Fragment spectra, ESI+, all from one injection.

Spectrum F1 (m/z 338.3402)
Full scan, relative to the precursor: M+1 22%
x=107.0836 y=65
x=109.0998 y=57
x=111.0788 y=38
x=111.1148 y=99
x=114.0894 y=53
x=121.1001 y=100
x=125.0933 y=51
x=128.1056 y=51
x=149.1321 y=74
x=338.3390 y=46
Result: The ion is C22H44NO+. A better scan would help confirm this. tR 15.2 min. Collision energy 24.6.

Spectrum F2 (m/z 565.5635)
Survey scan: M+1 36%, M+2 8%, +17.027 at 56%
x=281.2935 y=12 C18H37N2+
x=282.2777 y=100 C18H36NO+
x=283.2827 y=6
x=299.3018 y=6
x=309.3245 y=8 C20H41N2+
x=310.3084 y=86 C20H40NO+
Result: [M+H]+ of C36H72N2O2; probably N-[2-(hexadecanoylamino)ethyl]octadecanamide, CCCCCCCCCCCCCCCCCC(=O)NCCNC(=O)CCCCCCCCCCCCCCC or a near isomer. tR 15.2 min. Collision energy 43.
Structure candidates for C36H72N2O2 [M+H]+, most likely first: 0.73 N-[2-(hexadecanoylamino)ethyl]octadecanamide, CCCCCCCCCCCCCCCCCC(=O)NCCNC(=O)CCCCCCCCCCCCCCC; 0.27 other

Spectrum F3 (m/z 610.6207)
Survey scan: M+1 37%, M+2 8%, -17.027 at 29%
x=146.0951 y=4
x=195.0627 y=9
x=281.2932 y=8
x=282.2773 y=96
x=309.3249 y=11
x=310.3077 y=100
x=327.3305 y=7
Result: Ranked ion formulas (unconfirmed): C38H80N3O2+ 0.65. If C38H80N3O2+: fragment formulas: 310.3077 C20H40NO+, 309.3249 C20H41N2+, 282.2773 C18H36NO+, 281.2932 C18H37N2+, 146.0951 C10H12N+. tR 15.2 min. Collision energy 46.

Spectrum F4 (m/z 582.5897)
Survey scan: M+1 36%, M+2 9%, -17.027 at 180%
x=281.2928 y=13 C18H37N2+
x=282.2771 y=100 C18H36NO+
x=299.3039 y=6 C18H39N2O+
Result: Ion formula probably C36H76N3O2+. tR 15.2 min. Collision energy 44.
Structure candidates for C36H72N2O2 [M+NH4]+, most likely first: 0.43 N-[2-(hexadecanoylamino)ethyl]octadecanamide, CCCCCCCCCCCCCCCCCC(=O)NCCNC(=O)CCCCCCCCCCCCCCC; 0.57 other

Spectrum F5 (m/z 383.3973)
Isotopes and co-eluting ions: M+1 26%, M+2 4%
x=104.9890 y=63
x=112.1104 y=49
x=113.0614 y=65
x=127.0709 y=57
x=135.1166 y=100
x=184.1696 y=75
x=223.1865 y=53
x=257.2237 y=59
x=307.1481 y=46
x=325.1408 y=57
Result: Small ions: 135.1166 C10H15+. tR 15.2 min. Collision energy 28.

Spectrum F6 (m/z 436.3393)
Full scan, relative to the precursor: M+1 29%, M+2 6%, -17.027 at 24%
x=113.0570 y=7
x=131.0746 y=5
x=149.0221 y=100 C8H5O3+
x=150.0265 y=7
x=333.1459 y=5
x=389.2097 y=6
x=434.2716 y=4
Result: Ion formula probably C26H46NO4+. tR 15.2 min. Collision energy 32.

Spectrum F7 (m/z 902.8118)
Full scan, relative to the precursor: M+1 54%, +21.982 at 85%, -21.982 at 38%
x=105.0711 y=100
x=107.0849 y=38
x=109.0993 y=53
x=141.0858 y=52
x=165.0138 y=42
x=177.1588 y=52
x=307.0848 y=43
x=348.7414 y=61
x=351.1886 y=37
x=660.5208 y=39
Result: Ion formula probably C57H108NO6+. Much of the strong signal is not assigned to this ion. tR 15.3 min. Collision energy 70.

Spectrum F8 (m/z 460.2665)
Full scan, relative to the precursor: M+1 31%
x=103.0514 y=4
x=107.0844 y=17 C8H11+
x=114.8934 y=4
x=119.0847 y=100 C9H11+
x=120.0878 y=10
x=121.1007 y=7 C9H13+
x=133.0635 y=4 C9H9O+
x=135.0796 y=38 C9H11O+
x=137.1303 y=7
x=163.1110 y=5 C11H15O+
Result: Ion formula probably C26H38NO6+. tR 15.3 min. Collision energy 34.

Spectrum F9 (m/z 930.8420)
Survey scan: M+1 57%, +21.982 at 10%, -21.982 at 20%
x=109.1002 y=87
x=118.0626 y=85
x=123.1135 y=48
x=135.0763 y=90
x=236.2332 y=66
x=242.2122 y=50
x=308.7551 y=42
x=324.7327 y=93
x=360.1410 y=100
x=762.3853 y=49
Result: The ion is C59H112NO6+. Much of the strong signal is not assigned to this ion. tR 15.3 min. Collision energy 72.

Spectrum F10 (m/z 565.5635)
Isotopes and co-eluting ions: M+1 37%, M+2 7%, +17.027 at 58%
x=281.2913 y=5
x=282.2770 y=100 C18H36NO+
x=283.2785 y=6
x=309.3240 y=8 C20H41N2+
x=310.3083 y=80 C20H40NO+
x=311.3110 y=9
Result: [M+H]+ of C36H72N2O2; probably N-[2-(hexadecanoylamino)ethyl]octadecanamide, CCCCCCCCCCCCCCCCCC(=O)NCCNC(=O)CCCCCCCCCCCCCCC or a near isomer. tR 15.4 min. Collision energy 43.
Structure candidates for C36H72N2O2 [M+H]+, most likely first: 0.72 N-[2-(hexadecanoylamino)ethyl]octadecanamide, CCCCCCCCCCCCCCCCCC(=O)NCCNC(=O)CCCCCCCCCCCCCCC; 0.28 other

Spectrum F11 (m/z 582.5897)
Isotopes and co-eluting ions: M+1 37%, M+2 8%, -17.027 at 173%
x=281.2914 y=9
x=282.2775 y=100 C18H36NO+
Result: Ion formula probably C36H76N3O2+. tR 15.4 min. Collision energy 44.
Structure candidates for C36H72N2O2 [M+NH4]+, most likely first: 0.43 N-[2-(hexadecanoylamino)ethyl]octadecanamide, CCCCCCCCCCCCCCCCCC(=O)NCCNC(=O)CCCCCCCCCCCCCCC; 0.57 other

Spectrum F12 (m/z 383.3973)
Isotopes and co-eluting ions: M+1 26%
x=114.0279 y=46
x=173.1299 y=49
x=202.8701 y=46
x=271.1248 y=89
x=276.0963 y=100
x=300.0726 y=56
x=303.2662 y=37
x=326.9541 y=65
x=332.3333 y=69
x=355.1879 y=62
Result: No confident match or formula. tR 15.4 min. Collision energy 28.

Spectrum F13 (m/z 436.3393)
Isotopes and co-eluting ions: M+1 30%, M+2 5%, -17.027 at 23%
x=113.0591 y=5 C6H9O2+
x=120.0415 y=4
x=147.1155 y=6 C11H15+
x=149.0226 y=100 C8H5O3+
x=150.0215 y=5
x=192.8437 y=6
Result: Ion formula probably C26H46NO4+. tR 15.4 min. Collision energy 32.

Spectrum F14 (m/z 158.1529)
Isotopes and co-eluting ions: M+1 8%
x=101.0268 y=2
x=101.0584 y=3
x=102.0907 y=31 C5H12NO+
x=116.1054 y=3 C6H14NO+
x=140.0512 y=3
x=141.0502 y=2
x=158.1535 y=100 C9H20NO+ (precursor)
Result: Ion formula probably C9H20NO+. A better scan would help confirm this. tR 15.4 min. Collision energy 10.

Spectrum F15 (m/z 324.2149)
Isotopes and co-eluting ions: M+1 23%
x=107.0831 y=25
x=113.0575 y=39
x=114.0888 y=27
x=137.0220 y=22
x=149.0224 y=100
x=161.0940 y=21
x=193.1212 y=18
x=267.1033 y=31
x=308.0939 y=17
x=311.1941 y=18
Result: Ion formula probably C18H30NO4+. Much of the strong signal is not assigned to this ion. tR 15.5 min. Collision energy 23.

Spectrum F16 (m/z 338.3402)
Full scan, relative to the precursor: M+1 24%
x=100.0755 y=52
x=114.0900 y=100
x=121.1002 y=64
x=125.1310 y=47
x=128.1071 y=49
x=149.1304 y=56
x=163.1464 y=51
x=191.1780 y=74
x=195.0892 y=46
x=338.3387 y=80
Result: The ion is C22H44NO+. A better scan would help confirm this. tR 15.5 min. Collision energy 24.6.

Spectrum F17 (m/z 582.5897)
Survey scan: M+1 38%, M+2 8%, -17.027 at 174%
x=281.2928 y=10 C18H37N2+
x=282.2772 y=100 C18H36NO+
x=283.2823 y=5
Result: Ion formula probably C36H76N3O2+. tR 15.5 min. Collision energy 44.
Structure candidates for C36H72N2O2 [M+NH4]+, most likely first: 0.43 N-[2-(hexadecanoylamino)ethyl]octadecanamide, CCCCCCCCCCCCCCCCCC(=O)NCCNC(=O)CCCCCCCCCCCCCCC; 0.57 other

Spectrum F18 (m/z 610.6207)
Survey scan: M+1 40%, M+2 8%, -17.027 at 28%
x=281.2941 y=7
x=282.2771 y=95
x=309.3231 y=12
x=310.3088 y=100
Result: Ranked ion formulas (unconfirmed): C38H80N3O2+ 0.59. If C38H80N3O2+: peaks explained: 310.3088 C20H40NO+, 282.2771 C18H36NO+, 281.2941 C18H37N2+. tR 15.5 min. Collision energy 46.

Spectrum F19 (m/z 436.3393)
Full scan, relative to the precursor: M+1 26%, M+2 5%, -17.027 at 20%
x=127.1103 y=7 C8H15O+
x=149.0228 y=100 C8H5O3+
x=150.0276 y=8
x=167.0331 y=8 C8H7O4+
x=175.1076 y=7
x=192.8433 y=5
x=206.0813 y=5
x=256.8218 y=6
x=353.2028 y=5
x=385.3103 y=5
Result: Ion formula probably C26H46NO4+. A better scan would help confirm this. tR 15.5 min. Collision energy 32.

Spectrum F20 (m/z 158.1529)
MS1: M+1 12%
x=100.9709 y=3
x=102.0906 y=25 C5H12NO+
x=103.0921 y=1
x=105.0318 y=2
x=116.0584 y=3
x=127.0237 y=2
x=128.0581 y=2
x=158.1526 y=100 C9H20NO+ (precursor)
Result: Ion formula probably C9H20NO+. tR 15.5 min. Collision energy 10.

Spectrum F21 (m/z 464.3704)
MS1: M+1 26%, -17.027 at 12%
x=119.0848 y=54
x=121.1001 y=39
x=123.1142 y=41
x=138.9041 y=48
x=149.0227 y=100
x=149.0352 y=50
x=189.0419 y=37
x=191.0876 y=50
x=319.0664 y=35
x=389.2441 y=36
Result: Ion formula probably C28H50NO4+. Much of the strong signal is not assigned to this ion. tR 15.6 min. Collision energy 35.

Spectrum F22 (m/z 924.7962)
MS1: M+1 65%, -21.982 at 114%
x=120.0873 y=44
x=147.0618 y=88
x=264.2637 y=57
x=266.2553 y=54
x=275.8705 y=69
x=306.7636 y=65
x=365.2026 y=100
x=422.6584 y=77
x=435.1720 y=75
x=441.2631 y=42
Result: The ion is C57H107NNaO6+. This ion alone may not settle the call. Much of the strong signal is not assigned to this ion. tR 15.6 min. Collision energy 72.

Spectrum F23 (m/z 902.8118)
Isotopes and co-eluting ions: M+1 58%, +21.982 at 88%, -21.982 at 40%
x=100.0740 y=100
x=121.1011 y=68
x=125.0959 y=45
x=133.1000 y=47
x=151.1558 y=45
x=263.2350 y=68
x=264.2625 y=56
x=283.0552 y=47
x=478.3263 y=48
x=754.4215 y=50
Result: Small ions: 133.1000 C10H13+, 125.0959 C8H13O+. tR 15.6 min. Collision energy 70.

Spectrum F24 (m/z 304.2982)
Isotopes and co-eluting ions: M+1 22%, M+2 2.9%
x=105.0689 y=6 C8H9+
x=121.1001 y=15 C9H13+
x=128.0634 y=8
x=137.1318 y=7 C10H17+
x=187.0048 y=6
x=190.0294 y=6
x=212.2368 y=89 C14H30N+
x=213.2394 y=26
x=225.0323 y=7
x=304.2985 y=100 C21H38N+ (precursor)
Result: Tentatively Benzododecinium, CCCCCCCCCCCC[N+](C)(C)Cc1ccccc1 or a related isomer (C21H38N, [M]+). tR 15.6 min. Collision energy 22.
Structure candidates for C21H38N [M]+, most likely first: 0.61 Benzododecinium, CCCCCCCCCCCC[N+](C)(C)Cc1ccccc1; 0.39 other

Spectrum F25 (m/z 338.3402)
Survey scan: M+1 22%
x=100.0740 y=51
x=107.0847 y=41 C8H11+
x=109.1010 y=35 C8H13+
x=111.0811 y=27
x=114.0896 y=62
x=121.0997 y=100 C9H13+
x=123.1163 y=39 C9H15+
x=125.0958 y=31 C8H13O+
x=135.1159 y=27 C10H15+
x=149.1298 y=28
Result: Ion formula probably C22H44NO+. This spectrum alone may not be enough to confirm it. tR 15.7 min. Collision energy 24.6.

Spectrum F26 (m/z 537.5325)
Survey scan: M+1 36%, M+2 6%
x=281.2939 y=7 C18H37N2+
x=282.2775 y=100 C18H36NO+
x=283.2803 y=8
Result: Tentatively N-[2-(hexadecanoylamino)ethyl]hexadecanamide, CCCCCCCCCCCCCCCC(=O)NCCNC(=O)CCCCCCCCCCCCCCC or a related isomer (C34H68N2O2, [M+H]+). Likely class: Fatty Acyls. tR 15.7 min. Collision energy 41.
Structure candidates for C34H68N2O2 [M+H]+, most likely first: 0.39 N-[2-(hexadecanoylamino)ethyl]hexadecanamide, CCCCCCCCCCCCCCCC(=O)NCCNC(=O)CCCCCCCCCCCCCCC; 0.61 other

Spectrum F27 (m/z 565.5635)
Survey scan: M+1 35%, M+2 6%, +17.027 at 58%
x=281.2935 y=9 C18H37N2+
x=282.2780 y=98 C18H36NO+
x=309.3242 y=11 C20H41N2+
x=310.3081 y=100 C20H40NO+
x=311.3127 y=9
Result: [M+H]+ of C36H72N2O2; probably N-[2-(hexadecanoylamino)ethyl]octadecanamide, CCCCCCCCCCCCCCCCCC(=O)NCCNC(=O)CCCCCCCCCCCCCCC or a near isomer. tR 15.7 min. Collision energy 43.
Structure candidates for C36H72N2O2 [M+H]+, most likely first: 0.72 N-[2-(hexadecanoylamino)ethyl]octadecanamide, CCCCCCCCCCCCCCCCCC(=O)NCCNC(=O)CCCCCCCCCCCCCCC; 0.28 other

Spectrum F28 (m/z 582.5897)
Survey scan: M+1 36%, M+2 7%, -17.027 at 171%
x=281.2927 y=12 C18H37N2+
x=282.2779 y=100 C18H36NO+
Result: Ion formula probably C36H76N3O2+. tR 15.7 min. Collision energy 44.
Structure candidates for C36H72N2O2 [M+NH4]+, most likely first: 0.43 N-[2-(hexadecanoylamino)ethyl]octadecanamide, CCCCCCCCCCCCCCCCCC(=O)NCCNC(=O)CCCCCCCCCCCCCCC; 0.57 other

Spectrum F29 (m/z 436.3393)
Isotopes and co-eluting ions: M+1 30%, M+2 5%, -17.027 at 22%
x=113.0599 y=8 C6H9O2+
x=129.0179 y=16 C5H5O4+
x=149.0225 y=100 C8H5O3+
x=150.0245 y=6
x=155.0816 y=5
x=161.0931 y=7
x=168.0361 y=7
x=225.1105 y=5 C12H17O4+
x=254.1338 y=7
x=305.1004 y=5
Result: Ion formula probably C26H46NO4+. Likely class: Benzene and substituted derivatives. tR 15.7 min. Collision energy 32.

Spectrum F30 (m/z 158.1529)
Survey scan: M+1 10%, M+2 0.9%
x=100.0387 y=6
x=100.0770 y=3
x=102.0913 y=68 C5H12NO+
x=116.1090 y=4
x=141.9657 y=4
x=143.0718 y=4
x=158.1524 y=100 C9H20NO+ (precursor)
Result: Ion formula probably C9H20NO+. A better scan would help confirm this. tR 15.7 min. Collision energy 10.

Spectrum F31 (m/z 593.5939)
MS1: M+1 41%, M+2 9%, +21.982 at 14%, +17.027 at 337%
x=309.3239 y=10 C20H41N2+
x=310.3074 y=100 C20H40NO+
Result: Tentatively CCCCCCCCCCCCCCCCCC(=O)NCCNC(=O)CCCCCCCCCCCCCCCCC or a related isomer (C38H76N2O2, [M+H]+). tR 15.7 min. Collision energy 45.
Structure candidates for C38H76N2O2 [M+H]+, most likely first: 0.41 CCCCCCCCCCCCCCCCCC(=O)NCCNC(=O)CCCCCCCCCCCCCCCCC; 0.59 other

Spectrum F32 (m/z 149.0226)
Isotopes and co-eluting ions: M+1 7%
x=105.0678 y=18
x=109.0471 y=6
x=121.0273 y=79 C7H5O2+
x=122.0300 y=12
x=132.1022 y=17
x=133.0652 y=10
x=133.0880 y=4
x=149.0224 y=100 C8H5O3+ (precursor)
Result: Ion formula probably C8H5O3+. Possibly formed in the source. tR 15.7 min. Collision energy 9.

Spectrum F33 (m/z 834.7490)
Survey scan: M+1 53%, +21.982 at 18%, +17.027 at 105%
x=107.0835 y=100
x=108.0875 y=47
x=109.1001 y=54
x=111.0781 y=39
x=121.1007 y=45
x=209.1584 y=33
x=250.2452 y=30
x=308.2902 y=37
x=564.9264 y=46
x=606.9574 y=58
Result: Ion formula probably C52H100NO6+. Much of the strong signal is not assigned to this ion. tR 15.8 min. Collision energy 64.

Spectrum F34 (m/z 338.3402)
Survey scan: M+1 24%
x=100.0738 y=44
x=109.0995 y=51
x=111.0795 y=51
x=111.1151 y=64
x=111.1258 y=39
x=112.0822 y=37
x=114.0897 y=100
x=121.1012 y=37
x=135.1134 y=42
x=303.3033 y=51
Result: The ion is C22H44NO+. A better scan would help confirm this. Much of the strong signal is not assigned to this ion. tR 15.8 min. Collision energy 24.6.

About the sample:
Sample origin: Homo sapiens
MS platform: Agilent 6550 QTOF
Run details: method: RPLC positive mode; clinical group: unexplained infertility; material: follicular fluid; sample source: Follicular fluid; fertility status: UI
Dataset: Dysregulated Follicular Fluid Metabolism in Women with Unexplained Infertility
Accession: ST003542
